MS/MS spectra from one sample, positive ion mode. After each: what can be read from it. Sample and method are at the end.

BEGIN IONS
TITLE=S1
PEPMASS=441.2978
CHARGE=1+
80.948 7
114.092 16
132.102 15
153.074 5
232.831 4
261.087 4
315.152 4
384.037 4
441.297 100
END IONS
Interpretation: Tentative composition C26H42NaO4+. This scan alone may not settle the call. Eluted at 453 s.

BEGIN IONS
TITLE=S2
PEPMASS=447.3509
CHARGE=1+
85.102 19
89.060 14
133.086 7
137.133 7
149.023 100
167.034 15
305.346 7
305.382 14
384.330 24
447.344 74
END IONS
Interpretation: Small ions: 137.133 C10H17+, 133.086 C6H13O3+. Eluted at 454 s.

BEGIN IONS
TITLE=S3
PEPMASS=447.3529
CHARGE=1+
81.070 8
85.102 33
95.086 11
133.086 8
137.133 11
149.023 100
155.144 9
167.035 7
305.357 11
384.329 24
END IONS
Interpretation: Small ions: 155.144 C10H19O+, 137.133 C10H17+, 133.086 C6H13O3+, 95.086 C7H11+, 81.070 C6H9+. Eluted at 455 s.

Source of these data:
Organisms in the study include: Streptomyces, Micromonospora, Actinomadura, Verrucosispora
MS platform: Q Exactive
Study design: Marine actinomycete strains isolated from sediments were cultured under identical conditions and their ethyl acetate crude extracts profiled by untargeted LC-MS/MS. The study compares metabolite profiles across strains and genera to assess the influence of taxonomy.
Sample metadata: method: Q Exactive, C18, positive mode; time: 7 days; medium: medium A1; extract: ethyl acetate; material: bacterial culture crude extract; strain: PTE-075
Title: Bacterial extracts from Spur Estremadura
